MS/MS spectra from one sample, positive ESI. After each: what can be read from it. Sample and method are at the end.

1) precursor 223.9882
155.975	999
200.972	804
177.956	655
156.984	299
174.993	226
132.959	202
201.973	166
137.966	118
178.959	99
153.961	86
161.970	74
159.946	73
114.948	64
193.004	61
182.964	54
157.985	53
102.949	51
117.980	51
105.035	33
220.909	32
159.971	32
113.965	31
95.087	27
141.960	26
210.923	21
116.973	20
Reads as inorganic or metal-containing ion. Estimated probability 0.80. Observed at 8.6 min.

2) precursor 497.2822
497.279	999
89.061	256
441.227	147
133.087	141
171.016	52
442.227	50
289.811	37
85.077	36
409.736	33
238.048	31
Best ion formula, uncertain: C28H43NaO4P+. This ion alone may not settle the call. Observed at 8.7 min.

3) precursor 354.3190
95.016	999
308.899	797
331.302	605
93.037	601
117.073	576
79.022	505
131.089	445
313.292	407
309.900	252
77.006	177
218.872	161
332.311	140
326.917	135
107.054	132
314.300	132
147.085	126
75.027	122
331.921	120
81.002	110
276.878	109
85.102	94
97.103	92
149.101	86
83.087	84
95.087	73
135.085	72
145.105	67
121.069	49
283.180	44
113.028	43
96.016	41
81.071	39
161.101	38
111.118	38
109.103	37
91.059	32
Small ions: 97.103 C7H13+, 95.087 C7H11+, 85.102 C6H13+, 83.087 C6H11+. Observed at 8.6 min.

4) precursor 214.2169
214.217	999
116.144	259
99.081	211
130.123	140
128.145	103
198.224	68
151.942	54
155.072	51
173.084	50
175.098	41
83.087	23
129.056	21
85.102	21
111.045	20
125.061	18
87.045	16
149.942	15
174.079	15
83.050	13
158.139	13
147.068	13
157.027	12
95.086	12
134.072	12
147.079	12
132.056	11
Likely formula C13H27NO ([M+H]+, ion C13H28NO+). This scan alone may not settle the call. Estimated probability 0.79. Observed at 8.7 min.
Peak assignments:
  214.217 = precursor
  130.123 = C7H16NO+ (loss of C6H12)
  128.145 = C8H18N+ (loss of C5H10O)
  116.144 = C7H18N+ (loss of C6H10O)
  99.081 = C6H11O+ (loss of C7H17N)
  95.086 = C7H11+ (loss of C6H17NO)
  85.102 = C6H13+ (loss of C7H15NO)
  83.087 = C6H11+ (loss of C7H17NO)
  83.050 = C5H7O+ (loss of C8H21N)

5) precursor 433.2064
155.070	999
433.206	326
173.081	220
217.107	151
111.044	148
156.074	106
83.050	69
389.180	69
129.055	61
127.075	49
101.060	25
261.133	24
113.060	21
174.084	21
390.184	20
[M+H]+ of C20H32O10; best candidate, uncertain: 1,4,7,14,17,20-hexaoxacyclohexacosane-8,13,21,26-tetrone, O=C1CCCCC(=O)OCCOCCOC(=O)CCCCC(=O)OCCOCCO1. Likely class: Carboxylic acids and derivatives. Estimated probability 0.67. Observed at 8.6 min.
Peak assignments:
  433.206 = precursor
  389.180 = C18H29O9+ (loss of C2H4O)
  217.107 = C10H17O5+
  173.081 = C8H13O4+
  155.070 = C8H11O3+
  129.055 = C6H9O3+
  127.075 = C7H11O2+
  111.044 = C6H7O2+
  83.050 = C5H7O+
Possible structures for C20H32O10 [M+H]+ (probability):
  1,4,7,14,17,20-hexaoxacyclohexacosane-8,13,21,26-tetrone, O=C1CCCCC(=O)OCCOCCOC(=O)CCCCC(=O)OCCOCCO1 67%
  none of these 33%

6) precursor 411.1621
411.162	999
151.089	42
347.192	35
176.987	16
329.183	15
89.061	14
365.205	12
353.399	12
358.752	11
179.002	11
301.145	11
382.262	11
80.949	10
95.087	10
Best ion formula, uncertain: C18H28NaO9+. This ion alone may not settle the call. Observed at 8.6 min.

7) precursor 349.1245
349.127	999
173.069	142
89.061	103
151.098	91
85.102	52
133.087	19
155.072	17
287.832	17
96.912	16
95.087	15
Small ions: 95.087 C7H11+, 89.061 C4H9O2+, 85.102 C6H13+. Possible markers: 89.061 (polyethylene glycol unit). Formula candidates: C13H21N2O9+, score 0.37. Observed at 8.6 min.

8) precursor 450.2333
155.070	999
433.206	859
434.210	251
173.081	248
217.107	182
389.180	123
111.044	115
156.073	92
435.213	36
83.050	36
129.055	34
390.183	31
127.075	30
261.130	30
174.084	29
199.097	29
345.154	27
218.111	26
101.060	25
[M+NH4]+ of C20H32O10, probably 1,4,7,14,17,20-hexaoxacyclohexacosane-8,13,21,26-tetrone, O=C1CCCCC(=O)OCCOCCOC(=O)CCCCC(=O)OCCOCCO1. Likely class: Carboxylic acids and derivatives. Estimated probability 0.74. Observed at 8.7 min.
Peak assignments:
  433.206 = C20H33O10+ (loss of NH3)
  389.180 = C18H29O9+ (loss of C2H7NO)
  217.107 = C10H17O5+
  173.081 = C8H13O4+
  155.070 = C8H11O3+
  111.044 = C6H7O2+
Possible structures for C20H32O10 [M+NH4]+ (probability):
  1,4,7,14,17,20-hexaoxacyclohexacosane-8,13,21,26-tetrone, O=C1CCCCC(=O)OCCOCCOC(=O)CCCCC(=O)OCCOCCO1 74%
  none of these 26%

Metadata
Organism or sample type: Homo sapiens
Mass spectrometer: Q Exactive
Preparation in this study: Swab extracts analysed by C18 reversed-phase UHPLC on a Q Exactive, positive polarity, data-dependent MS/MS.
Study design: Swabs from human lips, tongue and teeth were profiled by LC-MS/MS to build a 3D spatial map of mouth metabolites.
Method: C18 RP-UHPLC, Q Exactive, positive mode
Material: mouth swab
Project: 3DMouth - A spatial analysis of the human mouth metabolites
